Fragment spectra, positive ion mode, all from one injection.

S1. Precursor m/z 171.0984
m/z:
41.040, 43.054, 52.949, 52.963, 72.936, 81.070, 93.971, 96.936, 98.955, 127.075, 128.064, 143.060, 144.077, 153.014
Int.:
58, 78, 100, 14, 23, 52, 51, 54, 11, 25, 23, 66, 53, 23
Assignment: By mass alone: 43.054 C3H7+.

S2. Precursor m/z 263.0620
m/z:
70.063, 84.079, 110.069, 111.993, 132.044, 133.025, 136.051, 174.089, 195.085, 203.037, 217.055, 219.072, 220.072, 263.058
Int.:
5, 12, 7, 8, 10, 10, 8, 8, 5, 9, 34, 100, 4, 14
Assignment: Precursor loses CO2 to 219.072, CH2O2 to 217.055. Tentative formulas, best first: C7H11N4O7+ (score 0.11, explains 48%).

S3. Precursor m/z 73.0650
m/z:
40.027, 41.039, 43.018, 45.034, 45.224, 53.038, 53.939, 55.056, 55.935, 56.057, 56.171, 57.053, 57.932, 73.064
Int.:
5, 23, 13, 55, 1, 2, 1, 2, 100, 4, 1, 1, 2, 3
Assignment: Ion C4H9O+, likely [M+H]+ of C4H8O; structure open.

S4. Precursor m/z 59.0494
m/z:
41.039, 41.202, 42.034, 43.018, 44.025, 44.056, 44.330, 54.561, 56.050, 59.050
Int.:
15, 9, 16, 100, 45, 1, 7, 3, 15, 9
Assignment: Ion formula probably C3H7O+.
Peak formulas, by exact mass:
41.039: C3H5+
43.018: C2H3O+
59.050: C3H7O+ (precursor)
Possible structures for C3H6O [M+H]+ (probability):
Propanal, CCC=O (17%)
none of these (83%)

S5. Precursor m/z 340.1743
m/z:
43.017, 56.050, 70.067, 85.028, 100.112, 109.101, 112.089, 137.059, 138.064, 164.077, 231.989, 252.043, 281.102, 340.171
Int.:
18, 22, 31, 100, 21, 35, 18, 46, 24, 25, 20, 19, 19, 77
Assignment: By mass alone: 109.101 C8H13+, 100.112 C6H14N+, 85.028 C4H5O2+, 56.050 C3H6N+, 43.017 C2H3O+. Tentative formulas, best first: C17H26NO6+ (score 0.31, explains 55%).

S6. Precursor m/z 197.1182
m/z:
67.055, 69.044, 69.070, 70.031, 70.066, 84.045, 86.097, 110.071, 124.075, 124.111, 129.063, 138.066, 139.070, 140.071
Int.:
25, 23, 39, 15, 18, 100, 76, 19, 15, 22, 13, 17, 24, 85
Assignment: By mass alone: 86.097 C5H12N+, 69.070 C5H9+, 67.055 C5H7+. Possible markers: 86.097 (leucine or isoleucine immonium).

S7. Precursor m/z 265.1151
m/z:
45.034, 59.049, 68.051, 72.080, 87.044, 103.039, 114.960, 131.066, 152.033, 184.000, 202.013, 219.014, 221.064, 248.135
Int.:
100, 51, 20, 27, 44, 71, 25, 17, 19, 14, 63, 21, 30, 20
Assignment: By mass alone: 103.039 C4H7O3+, 87.044 C4H7O2+, 72.080 C4H10N+, 59.049 C3H7O+, 45.034 C2H5O+.

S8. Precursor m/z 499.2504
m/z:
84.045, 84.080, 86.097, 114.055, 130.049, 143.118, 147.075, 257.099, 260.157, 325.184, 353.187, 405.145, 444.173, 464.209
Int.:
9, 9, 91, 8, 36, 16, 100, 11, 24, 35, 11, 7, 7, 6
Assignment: By mass alone: 147.075 C5H11N2O3+, 130.049 C5H8NO3+, 114.055 C5H8NO2+, 86.097 C5H12N+, 84.080 C5H10N+, 84.045 C4H6NO+. Possible markers: 86.097 (leucine or isoleucine immonium).

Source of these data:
Source: Homo sapiens
Mass spectrometer: 6545 Q-TOF LC/MS
Project: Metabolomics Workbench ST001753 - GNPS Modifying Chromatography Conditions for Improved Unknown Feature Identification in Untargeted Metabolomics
